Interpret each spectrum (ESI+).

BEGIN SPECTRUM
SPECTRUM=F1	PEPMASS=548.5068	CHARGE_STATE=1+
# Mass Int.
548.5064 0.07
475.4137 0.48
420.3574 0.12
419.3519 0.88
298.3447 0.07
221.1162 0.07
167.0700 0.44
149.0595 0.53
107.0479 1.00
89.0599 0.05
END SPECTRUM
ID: [M+NH4]+ of C35H62O3; probably Irganox 1076, CCCCCCCCCCCCCCCCCCOC(=O)CCc1cc(C(C)(C)C)c(O)c(C(C)(C)C)c1 or a near isomer. Likely class: Fatty Acyls. Confidence 0.72. RT = 11.4 min.
Annotated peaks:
- m/z 548.5064 C35H66NO3+ (precursor)
- m/z 475.4137 C31H55O3+ loss of C4H11N
- m/z 419.3519 C27H47O3+
- m/z 221.1162 C13H17O3+
- m/z 167.0700 C9H11O3+
- m/z 149.0595 C9H9O2+
- m/z 107.0479 C7H7O+
Structure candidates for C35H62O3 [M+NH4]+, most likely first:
- Irganox 1076, CCCCCCCCCCCCCCCCCCOC(=O)CCc1cc(C(C)(C)C)c(O)c(C(C)(C)C)c1 72%
- octadecyl 3-(2,3-ditert-butyl-4-hydroxyphenyl)propanoate, CCCCCCCCCCCCCCCCCCOC(=O)CCc1ccc(O)c(C(C)(C)C)c1C(C)(C)C 5%
- other 23%

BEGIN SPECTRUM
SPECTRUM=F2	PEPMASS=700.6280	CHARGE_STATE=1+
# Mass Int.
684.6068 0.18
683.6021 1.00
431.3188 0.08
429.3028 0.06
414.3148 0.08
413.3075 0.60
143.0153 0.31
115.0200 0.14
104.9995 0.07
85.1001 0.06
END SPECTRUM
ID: Ion formula probably C42H86NO4S+. RT = 11.5 min

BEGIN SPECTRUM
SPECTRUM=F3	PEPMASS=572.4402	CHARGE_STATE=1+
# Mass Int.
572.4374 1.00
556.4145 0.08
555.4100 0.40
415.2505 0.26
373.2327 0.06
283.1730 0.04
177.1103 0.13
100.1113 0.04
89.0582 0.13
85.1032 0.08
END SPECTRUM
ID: Composition C28H62NO10+; not identified further. This scan alone may not settle the call. RT = 11.4 min

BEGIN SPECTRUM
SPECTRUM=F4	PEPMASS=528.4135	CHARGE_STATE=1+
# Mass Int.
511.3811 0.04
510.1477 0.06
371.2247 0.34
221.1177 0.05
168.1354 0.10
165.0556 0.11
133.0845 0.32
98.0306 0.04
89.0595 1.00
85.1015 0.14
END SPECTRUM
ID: [M+NH4]+ of C26H54O9; a weak lead is CCCCCCCCCCOCCOCCOCCOCCOCCOCCOCCOCCO or something close to it. Likely class: Organooxygen compounds. This scan alone may not settle the call. Confidence 0.55. RT = 11.3 min.
Annotated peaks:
- m/z 511.3811 C26H55O9+ loss of NH3
- m/z 221.1177 C13H17O3+
- m/z 89.0595 C4H9O2+
- m/z 85.1015 C6H13+
Structure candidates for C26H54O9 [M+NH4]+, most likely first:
- CCCCCCCCCCOCCOCCOCCOCCOCCOCCOCCOCCO 55%
- CC(C)CCCCCCCOCCOCCOCCOCCOCCOCCOCCOCCO 4%
- other 41%

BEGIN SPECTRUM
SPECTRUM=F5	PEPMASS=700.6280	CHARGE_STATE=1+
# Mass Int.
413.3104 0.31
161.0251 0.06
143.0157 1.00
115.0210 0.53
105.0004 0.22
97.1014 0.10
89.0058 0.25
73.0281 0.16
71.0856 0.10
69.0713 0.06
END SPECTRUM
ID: Ion formula probably C42H86NO4S+. Confidence 0.58. RT = 11.3 min.
Annotated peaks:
- m/z 143.0157 C6H7O2S+
- m/z 115.0210 C5H7OS+
- m/z 105.0004 C3H5O2S+
- m/z 97.1014 C7H13+
- m/z 89.0058 C3H5OS+
- m/z 73.0281 C3H5O2+
- m/z 71.0856 C5H11+
Structure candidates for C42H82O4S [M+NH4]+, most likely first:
- octadecyl 3-(3-octadecoxy-3-oxopropyl)sulfanylpropanoate, CCCCCCCCCCCCCCCCCCOC(=O)CCSCCC(=O)OCCCCCCCCCCCCCCCCCC 30%
- CC(C)CCCCCCCCCCCCCCCOC(=O)CCSCCC(=O)OCCCCCCCCCCCCCCCC(C)C 6%
- other 64%

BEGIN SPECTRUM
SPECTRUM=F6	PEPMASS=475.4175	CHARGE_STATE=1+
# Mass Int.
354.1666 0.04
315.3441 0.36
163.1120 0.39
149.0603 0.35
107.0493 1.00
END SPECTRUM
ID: Ion C31H55O3+, likely [M+H]+ of C31H54O3; structure open. Confidence 0.70. RT = 11.3 min.
Annotated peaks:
- m/z 163.1120 C11H15O+
- m/z 149.0603 C9H9O2+
- m/z 107.0493 C7H7O+
Structure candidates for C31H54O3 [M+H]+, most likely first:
- octadecyl 3-(3-tert-butyl-4-hydroxyphenyl)propanoate, CCCCCCCCCCCCCCCCCCOC(=O)CCc1ccc(O)c(C(C)(C)C)c1 47%
- octadecyl 3-(2-tert-butyl-4-hydroxyphenyl)propanoate, CCCCCCCCCCCCCCCCCCOC(=O)CCc1ccc(O)cc1C(C)(C)C 8%
- octadecyl 3-(3-butan-2-yl-4-hydroxyphenyl)propanoate, CCCCCCCCCCCCCCCCCCOC(=O)CCc1ccc(O)c(C(C)CC)c1 3%
- other 42%

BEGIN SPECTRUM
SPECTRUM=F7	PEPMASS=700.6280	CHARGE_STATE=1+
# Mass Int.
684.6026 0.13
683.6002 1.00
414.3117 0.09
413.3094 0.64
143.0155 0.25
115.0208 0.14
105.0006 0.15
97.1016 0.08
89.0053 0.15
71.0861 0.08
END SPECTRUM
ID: Ion formula probably C42H86NO4S+. Confidence 0.53. RT = 11.3 min.
Annotated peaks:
- m/z 683.6002 C42H83O4S+ loss of NH3
- m/z 143.0155 C6H7O2S+
- m/z 115.0208 C5H7OS+
- m/z 105.0006 C3H5O2S+
- m/z 97.1016 C7H13+
- m/z 89.0053 C3H5OS+
- m/z 71.0861 C5H11+
Structure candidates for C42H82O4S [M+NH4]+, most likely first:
- octadecyl 3-(3-octadecoxy-3-oxopropyl)sulfanylpropanoate, CCCCCCCCCCCCCCCCCCOC(=O)CCSCCC(=O)OCCCCCCCCCCCCCCCCCC 44%
- other 56%

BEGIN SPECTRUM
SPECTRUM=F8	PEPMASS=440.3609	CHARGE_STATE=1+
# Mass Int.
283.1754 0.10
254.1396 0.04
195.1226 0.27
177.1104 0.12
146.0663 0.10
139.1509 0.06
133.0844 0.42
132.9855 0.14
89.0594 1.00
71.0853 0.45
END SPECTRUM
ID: [M+NH4]+ of C22H46O7; a weak lead is CCCCCCCCCCOCCOCCOCCOCCOCCOCCO or something close to it. Likely class: Organooxygen compounds. Confidence 0.57. RT = 11.7 min.
Annotated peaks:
- m/z 283.1754 C12H27O7+
- m/z 195.1226 C8H19O5+
- m/z 89.0594 C4H9O2+
- m/z 71.0853 C5H11+
Structure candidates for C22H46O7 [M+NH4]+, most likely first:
- CCCCCCCCCCOCCOCCOCCOCCOCCOCCO 57%
- CC(C)CCCCCCCOCCOCCOCCOCCOCCOCCO 6%
- other 37%

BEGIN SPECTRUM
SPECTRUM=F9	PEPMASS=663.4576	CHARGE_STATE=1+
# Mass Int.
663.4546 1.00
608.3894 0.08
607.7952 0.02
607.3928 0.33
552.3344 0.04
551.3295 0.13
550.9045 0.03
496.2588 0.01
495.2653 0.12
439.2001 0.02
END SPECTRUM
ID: Composition C42H64O4P+; not identified further. This scan alone may not settle the call. RT = 11.1 min

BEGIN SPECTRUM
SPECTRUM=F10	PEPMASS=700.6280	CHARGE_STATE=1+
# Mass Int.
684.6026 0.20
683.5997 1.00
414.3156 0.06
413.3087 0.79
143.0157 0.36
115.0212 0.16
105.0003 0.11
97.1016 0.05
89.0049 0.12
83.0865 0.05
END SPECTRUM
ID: Ion formula probably C42H86NO4S+. Confidence 0.53. RT = 11.0 min.
Annotated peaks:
- m/z 683.5997 C42H83O4S+ loss of NH3
- m/z 143.0157 C6H7O2S+
- m/z 115.0212 C5H7OS+
- m/z 105.0003 C3H5O2S+
- m/z 97.1016 C7H13+
- m/z 89.0049 C3H5OS+
Structure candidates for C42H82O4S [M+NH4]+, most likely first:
- octadecyl 3-(3-octadecoxy-3-oxopropyl)sulfanylpropanoate, CCCCCCCCCCCCCCCCCCOC(=O)CCSCCC(=O)OCCCCCCCCCCCCCCCCCC 44%
- other 56%

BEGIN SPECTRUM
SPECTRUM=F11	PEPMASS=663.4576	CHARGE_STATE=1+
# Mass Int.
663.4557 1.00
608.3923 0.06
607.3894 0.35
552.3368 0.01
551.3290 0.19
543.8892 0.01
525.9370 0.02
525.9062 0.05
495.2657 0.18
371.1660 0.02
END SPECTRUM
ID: Likely Tris(2,4-di-tert-butylphenyl)phosphate, CC(C)(C)c1ccc(OP(=O)(Oc2ccc(C(C)(C)C)cc2C(C)(C)C)Oc2ccc(C(C)(C)C)cc2C(C)(C)C)c(C(C)(C)C)c1 (C42H63O4P, [M+H]+). Likely class: Organic phosphoric acids and derivatives. Confidence 0.86. RT = 11.4 min.
Annotated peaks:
- m/z 663.4557 C42H64O4P+ (precursor)
- m/z 607.3894 C38H56O4P+ loss of C4H8
- m/z 551.3290 C34H48O4P+
- m/z 495.2657 C30H40O4P+
Structure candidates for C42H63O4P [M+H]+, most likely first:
- Tris(2,4-di-tert-butylphenyl)phosphate, CC(C)(C)c1ccc(OP(=O)(Oc2ccc(C(C)(C)C)cc2C(C)(C)C)Oc2ccc(C(C)(C)C)cc2C(C)(C)C)c(C(C)(C)C)c1 86%
- other 14%

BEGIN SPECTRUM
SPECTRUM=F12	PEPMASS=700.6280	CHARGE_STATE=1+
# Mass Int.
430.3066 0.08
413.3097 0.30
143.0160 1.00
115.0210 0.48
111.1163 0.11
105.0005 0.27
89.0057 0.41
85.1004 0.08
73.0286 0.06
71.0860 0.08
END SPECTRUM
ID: Ion formula probably C42H86NO4S+. Confidence 0.58. RT = 11.0 min.
Annotated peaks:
- m/z 143.0160 C6H7O2S+
- m/z 115.0210 C5H7OS+
- m/z 111.1163 C8H15+
- m/z 105.0005 C3H5O2S+
- m/z 89.0057 C3H5OS+
- m/z 85.1004 C6H13+
- m/z 73.0286 C3H5O2+
- m/z 71.0860 C5H11+
Structure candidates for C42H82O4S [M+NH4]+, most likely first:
- octadecyl 3-(3-octadecoxy-3-oxopropyl)sulfanylpropanoate, CCCCCCCCCCCCCCCCCCOC(=O)CCSCCC(=O)OCCCCCCCCCCCCCCCCCC 30%
- CC(C)CCCCCCCCCCCCCCCOC(=O)CCSCCC(=O)OCCCCCCCCCCCCCCCC(C)C 6%
- other 64%

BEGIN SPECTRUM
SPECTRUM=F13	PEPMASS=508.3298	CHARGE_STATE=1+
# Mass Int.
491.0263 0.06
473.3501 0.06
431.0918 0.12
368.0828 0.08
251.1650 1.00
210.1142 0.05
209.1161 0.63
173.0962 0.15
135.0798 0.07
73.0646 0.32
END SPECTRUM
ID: Composition C28H46NO7+; not identified further. This scan alone may not settle the call. RT = 11.5 min

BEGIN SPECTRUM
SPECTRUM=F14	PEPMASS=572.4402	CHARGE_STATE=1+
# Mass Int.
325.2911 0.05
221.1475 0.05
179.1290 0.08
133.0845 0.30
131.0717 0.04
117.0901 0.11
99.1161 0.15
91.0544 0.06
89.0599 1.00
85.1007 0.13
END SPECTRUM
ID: [M+NH4]+ of C28H58O10; a weak lead is CCCCCCCCCCOCCOCCOCCOCCOCCOCCOCCOCCOCCO or something close to it. Likely class: Organooxygen compounds. Confidence 0.51. RT = 11.0 min.
Annotated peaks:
- m/z 117.0901 C6H13O2+
- m/z 99.1161 C7H15+
- m/z 91.0544 C7H7+
- m/z 89.0599 C4H9O2+
- m/z 85.1007 C6H13+
Structure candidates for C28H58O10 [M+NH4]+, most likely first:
- CCCCCCCCCCOCCOCCOCCOCCOCCOCCOCCOCCOCCO 29%
- other 71%

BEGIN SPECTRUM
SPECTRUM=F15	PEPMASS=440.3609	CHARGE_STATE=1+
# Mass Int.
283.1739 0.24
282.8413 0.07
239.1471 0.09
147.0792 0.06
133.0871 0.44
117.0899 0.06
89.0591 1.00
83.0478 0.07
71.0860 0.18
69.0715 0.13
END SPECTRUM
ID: Ion C22H50NO7+, likely [M+NH4]+ of C22H46O7; structure open. Likely class: Organooxygen compounds. This scan alone may not settle the call. Confidence 0.91. RT = 10.9 min.
Annotated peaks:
- m/z 283.1739 C12H27O7+
- m/z 147.0792 C10H11O+
- m/z 117.0899 C6H13O2+
- m/z 89.0591 C4H9O2+
- m/z 71.0860 C5H11+
Structure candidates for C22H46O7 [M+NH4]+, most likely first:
- CCCCCCCCC(C)OCCOCCOCCOCCOCCOCCO (in silico) 8%
- CCCCCCCCCCOCCOCCOCCOCCOCCOCCO 7%
- CCCCCCC(CCC)OCCOCCOCCOCCOCCOCCO 4%
- CCCCCC(CCCC)OCCOCCOCCOCCOCCOCCO 3%
- other 78%

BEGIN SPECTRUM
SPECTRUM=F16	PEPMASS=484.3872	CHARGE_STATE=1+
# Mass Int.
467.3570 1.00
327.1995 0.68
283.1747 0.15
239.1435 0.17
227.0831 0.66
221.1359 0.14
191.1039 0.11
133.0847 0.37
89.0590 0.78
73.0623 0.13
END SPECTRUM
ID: [M+NH4]+ of C24H50O8; a weak lead is CCCCCCCCCCOCCOCCOCCOCCOCCOCCOCCO or something close to it. Likely class: Organooxygen compounds. Confidence 0.51. RT = 11.2 min.
Annotated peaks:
- m/z 467.3570 C24H51O8+ loss of NH3
- m/z 327.1995 C14H31O8+
- m/z 283.1747 C12H27O7+
- m/z 133.0847 C6H13O3+
- m/z 89.0590 C4H9O2+
Structure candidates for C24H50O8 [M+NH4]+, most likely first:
- CCCCCCCCCCOCCOCCOCCOCCOCCOCCOCCO 46%
- CCCCCC(CCC)COCCOCCOCCOCCOCCOCCOCCO 6%
- CC(C)CCCCCCCOCCOCCOCCOCCOCCOCCOCCO 3%
- other 45%

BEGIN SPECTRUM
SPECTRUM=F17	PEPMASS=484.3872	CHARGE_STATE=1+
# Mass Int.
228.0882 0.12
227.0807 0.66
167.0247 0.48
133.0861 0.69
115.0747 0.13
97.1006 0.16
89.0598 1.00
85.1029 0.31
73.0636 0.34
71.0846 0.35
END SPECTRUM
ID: Ion C24H54NO8+, likely [M+NH4]+ of C24H50O8; structure open. Likely class: Organooxygen compounds. This scan alone may not settle the call. Confidence 0.93. RT = 11.7 min.
Annotated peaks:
- m/z 133.0861 C6H13O3+
- m/z 115.0747 C6H11O2+
- m/z 97.1006 C7H13+
- m/z 89.0598 C4H9O2+
- m/z 71.0846 C5H11+
Structure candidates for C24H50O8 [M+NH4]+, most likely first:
- CCCCCCCCCCOCCOCCOCCOCCOCCOCCOCCO 42%
- CCCCCC(CCC)COCCOCCOCCOCCOCCOCCOCCO 6%
- CC(C)CCCCCCCOCCOCCOCCOCCOCCOCCOCCO 3%
- other 49%

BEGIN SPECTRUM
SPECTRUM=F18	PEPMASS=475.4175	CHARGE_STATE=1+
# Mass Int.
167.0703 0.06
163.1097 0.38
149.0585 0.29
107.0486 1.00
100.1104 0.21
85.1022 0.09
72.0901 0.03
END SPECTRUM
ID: Composition C31H55O3+; not identified further. Likely class: Fatty Acyls. This scan alone may not settle the call. Confidence 0.98. RT = 11.5 min.
Annotated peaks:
- m/z 167.0703 C9H11O3+
- m/z 149.0585 C9H9O2+
- m/z 107.0486 C7H7O+

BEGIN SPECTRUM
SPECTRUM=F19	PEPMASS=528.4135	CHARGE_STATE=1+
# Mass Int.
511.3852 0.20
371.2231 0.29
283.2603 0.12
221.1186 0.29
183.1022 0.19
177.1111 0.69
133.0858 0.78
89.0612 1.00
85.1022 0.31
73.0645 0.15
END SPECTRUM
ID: Composition C26H58NO9+; not identified further. This scan alone may not settle the call. RT = 11.0 min

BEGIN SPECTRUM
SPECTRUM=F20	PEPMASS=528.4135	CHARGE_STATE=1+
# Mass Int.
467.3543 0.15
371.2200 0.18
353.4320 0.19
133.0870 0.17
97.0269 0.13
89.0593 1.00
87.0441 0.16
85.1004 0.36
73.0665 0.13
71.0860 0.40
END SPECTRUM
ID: [M+NH4]+ of C26H54O9; a weak lead is CCCCCCCCCCOCCOCCOCCOCCOCCOCCOCCOCCO or something close to it. This scan alone may not settle the call. Confidence 0.53. RT = 11.7 min.
Annotated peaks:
- m/z 89.0593 C4H9O2+
- m/z 87.0441 C4H7O2+
- m/z 85.1004 C6H13+
- m/z 71.0860 C5H11+
Structure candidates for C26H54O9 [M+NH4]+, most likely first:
- CCCCCCCCCCOCCOCCOCCOCCOCCOCCOCCOCCO 53%
- other 47%

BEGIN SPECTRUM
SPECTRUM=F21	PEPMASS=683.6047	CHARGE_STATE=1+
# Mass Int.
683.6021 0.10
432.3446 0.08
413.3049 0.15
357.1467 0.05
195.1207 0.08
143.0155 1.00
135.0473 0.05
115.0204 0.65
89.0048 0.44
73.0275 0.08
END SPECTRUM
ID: Ion C42H83O4S+, likely [M+H]+ of C42H82O4S; structure open. Confidence 0.75. RT = 11.6 min.
Annotated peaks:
- m/z 683.6021 C42H83O4S+ (precursor)
- m/z 195.1207 C12H19S+
- m/z 143.0155 C6H7O2S+
- m/z 135.0473 C5H11O2S+
- m/z 115.0204 C5H7OS+
- m/z 89.0048 C3H5OS+
- m/z 73.0275 C3H5O2+
Structure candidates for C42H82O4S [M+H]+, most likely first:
- octadecyl 3-(3-octadecoxy-3-oxopropyl)sulfanylpropanoate, CCCCCCCCCCCCCCCCCCOC(=O)CCSCCC(=O)OCCCCCCCCCCCCCCCCCC 45%
- CC(C)CCCCCCCCCCCCCCCOC(=O)CCSCCC(=O)OCCCCCCCCCCCCCCCC(C)C 4%
- other 51%

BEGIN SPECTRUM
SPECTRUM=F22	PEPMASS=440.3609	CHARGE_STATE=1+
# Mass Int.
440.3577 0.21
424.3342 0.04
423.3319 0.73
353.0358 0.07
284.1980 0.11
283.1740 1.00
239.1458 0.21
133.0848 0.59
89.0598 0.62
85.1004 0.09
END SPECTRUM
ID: [M+NH4]+ of C22H46O7; a weak lead is CCCCCCCCCCOCCOCCOCCOCCOCCOCCO or something close to it. Likely class: Organooxygen compounds. Confidence 0.51. RT = 11.4 min.
Annotated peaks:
- m/z 440.3577 C22H50NO7+ (precursor)
- m/z 423.3319 C22H47O7+ loss of NH3
- m/z 283.1740 C12H27O7+
- m/z 133.0848 C6H13O3+
- m/z 89.0598 C4H9O2+
- m/z 85.1004 C6H13+
Structure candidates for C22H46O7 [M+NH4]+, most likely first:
- CCCCCCCCCCOCCOCCOCCOCCOCCOCCO 42%
- CCCCCCCCC(C)OCCOCCOCCOCCOCCOCCO (in silico) 5%
- CCCCCC(CCC)COCCOCCOCCOCCOCCOCCO 5%
- other 48%

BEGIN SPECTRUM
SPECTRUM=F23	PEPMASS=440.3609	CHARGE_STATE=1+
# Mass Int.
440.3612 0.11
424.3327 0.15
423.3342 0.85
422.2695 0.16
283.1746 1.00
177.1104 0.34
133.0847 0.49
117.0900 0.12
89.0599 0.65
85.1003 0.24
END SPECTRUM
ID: Ion C22H50NO7+, likely [M+NH4]+ of C22H46O7; structure open. Likely class: Organooxygen compounds. This scan alone may not settle the call. Confidence 0.90. RT = 10.9 min.
Annotated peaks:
- m/z 440.3612 C22H50NO7+ (precursor)
- m/z 283.1746 C12H27O7+
- m/z 133.0847 C6H13O3+
- m/z 117.0900 C6H13O2+
- m/z 89.0599 C4H9O2+
- m/z 85.1003 C6H13+
Structure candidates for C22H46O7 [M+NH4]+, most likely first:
- CCCCCCCCCCOCCOCCOCCOCCOCCOCCO 44%
- other 56%

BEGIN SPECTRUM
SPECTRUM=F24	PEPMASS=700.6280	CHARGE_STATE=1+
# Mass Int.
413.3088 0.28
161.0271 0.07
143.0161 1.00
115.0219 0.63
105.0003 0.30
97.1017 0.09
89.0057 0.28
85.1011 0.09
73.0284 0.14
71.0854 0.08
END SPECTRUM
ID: Ion formula probably C42H86NO4S+. Confidence 0.58. RT = 11.8 min.
Annotated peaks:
- m/z 161.0271 C6H9O3S+
- m/z 143.0161 C6H7O2S+
- m/z 115.0219 C5H7OS+
- m/z 105.0003 C3H5O2S+
- m/z 97.1017 C7H13+
- m/z 89.0057 C3H5OS+
- m/z 85.1011 C6H13+
- m/z 73.0284 C3H5O2+
- m/z 71.0854 C5H11+
Structure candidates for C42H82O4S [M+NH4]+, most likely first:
- octadecyl 3-(3-octadecoxy-3-oxopropyl)sulfanylpropanoate, CCCCCCCCCCCCCCCCCCOC(=O)CCSCCC(=O)OCCCCCCCCCCCCCCCCCC 30%
- CC(C)CCCCCCCCCCCCCCCOC(=O)CCSCCC(=O)OCCCCCCCCCCCCCCCC(C)C 6%
- other 64%

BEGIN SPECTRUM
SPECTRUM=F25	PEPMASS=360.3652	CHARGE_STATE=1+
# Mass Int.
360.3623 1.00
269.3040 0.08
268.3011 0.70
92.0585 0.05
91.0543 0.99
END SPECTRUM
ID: [M]+ of C25H46N; a weak lead is Cetalkonium, CCCCCCCCCCCCCCCC[N+](C)(C)Cc1ccccc1 or something close to it. Likely class: Benzene and substituted derivatives. This scan alone may not settle the call. Confidence 0.57. RT = 10.9 min.
Annotated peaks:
- m/z 360.3623 C25H46N+ (precursor)
- m/z 91.0543 C7H7+
Structure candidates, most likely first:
- Cetalkonium, CCCCCCCCCCCCCCCC[N+](C)(C)Cc1ccccc1 as [M]+ 57%
- N-benzyl-7-methyl-N-(7-methyloctyl)octan-1-amine, CC(C)CCCCCCN(CCCCCCC(C)C)Cc1ccccc1 as [M+H]+ 4%
- N-benzyl-N-methylheptadecan-1-amine, CCCCCCCCCCCCCCCCCN(C)Cc1ccccc1 as [M+H]+ 3%
- other 36%

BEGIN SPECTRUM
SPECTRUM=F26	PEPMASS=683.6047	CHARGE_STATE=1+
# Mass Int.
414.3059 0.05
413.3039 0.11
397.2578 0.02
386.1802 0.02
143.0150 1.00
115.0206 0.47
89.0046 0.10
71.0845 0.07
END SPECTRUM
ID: Ion C42H83O4S+, likely [M+H]+ of C42H82O4S; structure open. Confidence 0.75. RT = 11.1 min.
Annotated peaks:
- m/z 143.0150 C6H7O2S+
- m/z 115.0206 C5H7OS+
- m/z 89.0046 C3H5OS+
- m/z 71.0845 C5H11+
Structure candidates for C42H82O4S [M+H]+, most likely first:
- octadecyl 3-(3-octadecoxy-3-oxopropyl)sulfanylpropanoate, CCCCCCCCCCCCCCCCCCOC(=O)CCSCCC(=O)OCCCCCCCCCCCCCCCCCC 45%
- CC(C)CCCCCCCCCCCCCCCOC(=O)CCSCCC(=O)OCCCCCCCCCCCCCCCC(C)C 4%
- other 51%

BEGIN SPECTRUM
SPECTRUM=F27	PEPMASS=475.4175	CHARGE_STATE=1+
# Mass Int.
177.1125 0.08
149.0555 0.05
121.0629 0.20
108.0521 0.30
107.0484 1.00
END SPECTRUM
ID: Ion formula probably C31H55O3+. Confidence 0.84. RT = 11.0 min.
Annotated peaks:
- m/z 107.0484 C7H7O+
Structure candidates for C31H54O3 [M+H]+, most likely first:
- CCCCCCCCCCCCCCCCCCCCCCOC(=O)CCc1ccc(O)cc1 (in silico) 9%
- octadecyl 2-[(4-hydroxyphenyl)methyl]-3,3-dimethylbutanoate, CCCCCCCCCCCCCCCCCCOC(=O)C(Cc1ccc(O)cc1)C(C)(C)C 8%
- 2-(4-hydroxyphenyl)ethyl tricosanoate, CCCCCCCCCCCCCCCCCCCCCCC(=O)OCCc1ccc(O)cc1 5%
- octadecyl 2-[(4-hydroxyphenyl)methyl]hexanoate, CCCCCCCCCCCCCCCCCCOC(=O)C(CCCC)Cc1ccc(O)cc1 4%
- other 74%

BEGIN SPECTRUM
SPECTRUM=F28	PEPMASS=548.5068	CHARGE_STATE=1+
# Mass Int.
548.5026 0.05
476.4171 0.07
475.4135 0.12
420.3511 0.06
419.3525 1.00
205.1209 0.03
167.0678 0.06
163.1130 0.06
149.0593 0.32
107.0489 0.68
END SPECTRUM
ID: [M+NH4]+ of C35H62O3; probably Irganox 1076, CCCCCCCCCCCCCCCCCCOC(=O)CCc1cc(C(C)(C)C)c(O)c(C(C)(C)C)c1 or a near isomer. Likely class: Fatty Acyls. Confidence 0.71. RT = 11.6 min.
Annotated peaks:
- m/z 548.5026 C35H66NO3+ (precursor)
- m/z 475.4135 C31H55O3+ loss of C4H11N
- m/z 419.3525 C27H47O3+
- m/z 149.0593 C9H9O2+
- m/z 107.0489 C7H7O+
Structure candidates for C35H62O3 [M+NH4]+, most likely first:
- Irganox 1076, CCCCCCCCCCCCCCCCCCOC(=O)CCc1cc(C(C)(C)C)c(O)c(C(C)(C)C)c1 71%
- octadecyl 3-(2,3-ditert-butyl-4-hydroxyphenyl)propanoate, CCCCCCCCCCCCCCCCCCOC(=O)CCc1ccc(O)c(C(C)(C)C)c1C(C)(C)C 5%
- other 24%

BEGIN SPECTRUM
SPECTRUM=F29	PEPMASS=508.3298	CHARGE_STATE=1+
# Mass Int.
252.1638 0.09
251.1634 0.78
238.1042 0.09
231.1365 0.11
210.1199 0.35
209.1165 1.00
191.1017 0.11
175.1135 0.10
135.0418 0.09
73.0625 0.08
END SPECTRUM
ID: Ion C28H46NO7+, likely [M+NH4]+ of C28H42O7; structure open. Likely class: Benzene and substituted derivatives. This scan alone may not settle the call. Confidence 0.91. RT = 11.0 min.
Annotated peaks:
- m/z 251.1634 C15H23O3+
- m/z 231.1365 C15H19O2+
- m/z 209.1165 C12H17O3+

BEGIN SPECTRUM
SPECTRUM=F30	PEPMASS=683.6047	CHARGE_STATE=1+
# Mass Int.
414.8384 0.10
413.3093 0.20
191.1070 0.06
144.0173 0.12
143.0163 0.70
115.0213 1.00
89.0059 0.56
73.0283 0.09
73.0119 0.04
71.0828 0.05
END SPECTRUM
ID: Ion C42H83O4S+, likely [M+H]+ of C42H82O4S; structure open. Confidence 0.73. RT = 11.3 min.
Annotated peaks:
- m/z 191.1070 C12H15O2+
- m/z 143.0163 C6H7O2S+
- m/z 115.0213 C5H7OS+
- m/z 89.0059 C3H5OS+
- m/z 73.0283 C3H5O2+
Structure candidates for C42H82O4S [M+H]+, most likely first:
- octadecyl 3-(3-octadecoxy-3-oxopropyl)sulfanylpropanoate, CCCCCCCCCCCCCCCCCCOC(=O)CCSCCC(=O)OCCCCCCCCCCCCCCCCCC 45%
- CC(C)CCCCCCCCCCCCCCCOC(=O)CCSCCC(=O)OCCCCCCCCCCCCCCCC(C)C 4%
- other 51%

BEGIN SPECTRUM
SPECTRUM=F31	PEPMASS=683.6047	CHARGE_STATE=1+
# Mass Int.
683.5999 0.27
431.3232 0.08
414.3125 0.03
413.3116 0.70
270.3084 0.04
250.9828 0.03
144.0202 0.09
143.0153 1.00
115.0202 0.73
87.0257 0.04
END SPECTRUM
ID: [M+H]+ of C42H82O4S; a weak lead is octadecyl 3-(3-octadecoxy-3-oxopropyl)sulfanylpropanoate, CCCCCCCCCCCCCCCCCCOC(=O)CCSCCC(=O)OCCCCCCCCCCCCCCCCCC or something close to it. Confidence 0.61. RT = 11.1 min.
Annotated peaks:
- m/z 683.5999 C42H83O4S+ (precursor)
- m/z 143.0153 C6H7O2S+
- m/z 115.0202 C5H7OS+
- m/z 87.0257 C4H7S+
Structure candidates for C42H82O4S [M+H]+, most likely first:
- octadecyl 3-(3-octadecoxy-3-oxopropyl)sulfanylpropanoate, CCCCCCCCCCCCCCCCCCOC(=O)CCSCCC(=O)OCCCCCCCCCCCCCCCCCC 61%
- other 39%

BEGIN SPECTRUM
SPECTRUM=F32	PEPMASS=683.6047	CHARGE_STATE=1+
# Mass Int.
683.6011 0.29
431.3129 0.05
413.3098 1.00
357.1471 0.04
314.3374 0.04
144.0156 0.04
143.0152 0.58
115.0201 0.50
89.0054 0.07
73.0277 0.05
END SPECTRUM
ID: Ion C42H83O4S+, likely [M+H]+ of C42H82O4S; structure open. This scan alone may not settle the call. Confidence 0.71. RT = 11.6 min.
Annotated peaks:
- m/z 683.6011 C42H83O4S+ (precursor)
- m/z 143.0152 C6H7O2S+
- m/z 115.0201 C5H7OS+
- m/z 89.0054 C3H5OS+
- m/z 73.0277 C3H5O2+
Structure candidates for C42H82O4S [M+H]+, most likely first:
- octadecyl 3-(3-octadecoxy-3-oxopropyl)sulfanylpropanoate, CCCCCCCCCCCCCCCCCCOC(=O)CCSCCC(=O)OCCCCCCCCCCCCCCCCCC 28%
- CC(C)CCCCCCCCCCCCCCCOC(=O)CCSCCC(=O)OCCCCCCCCCCCCCCCC(C)C 3%
- other 69%

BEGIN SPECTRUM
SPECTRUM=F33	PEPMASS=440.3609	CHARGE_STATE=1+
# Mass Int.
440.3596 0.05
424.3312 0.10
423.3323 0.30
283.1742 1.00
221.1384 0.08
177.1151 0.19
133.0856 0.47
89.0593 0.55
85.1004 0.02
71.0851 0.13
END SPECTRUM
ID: [M+NH4]+ of C22H46O7; a weak lead is CCCCCCCCCCOCCOCCOCCOCCOCCOCCO or something close to it. Likely class: Organooxygen compounds. Confidence 0.51. RT = 11.2 min.
Annotated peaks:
- m/z 440.3596 C22H50NO7+ (precursor)
- m/z 423.3323 C22H47O7+ loss of NH3
- m/z 283.1742 C12H27O7+
- m/z 221.1384 C10H21O5+
- m/z 177.1151 C11H15NO+•
- m/z 133.0856 C6H13O3+
- m/z 89.0593 C4H9O2+
- m/z 71.0851 C5H11+
Structure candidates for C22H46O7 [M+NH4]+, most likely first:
- CCCCCCCCCCOCCOCCOCCOCCOCCOCCO 42%
- CCCCCCCCC(C)OCCOCCOCCOCCOCCOCCO (in silico) 5%
- CCCCCC(CCC)COCCOCCOCCOCCOCCOCCO 5%
- other 48%

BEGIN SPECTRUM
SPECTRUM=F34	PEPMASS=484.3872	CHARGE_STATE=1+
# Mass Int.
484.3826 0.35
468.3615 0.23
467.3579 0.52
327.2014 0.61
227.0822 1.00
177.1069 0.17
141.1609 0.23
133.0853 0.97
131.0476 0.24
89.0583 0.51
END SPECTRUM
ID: Composition C24H54NO8+; not identified further. This scan alone may not settle the call. RT = 11.7 min

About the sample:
Acquired on: 6560 Q-TOF LC/MS
Study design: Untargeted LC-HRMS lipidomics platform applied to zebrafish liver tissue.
Run type: pooled QC
Dataset: Lipidomics of zebrafish liver tissues
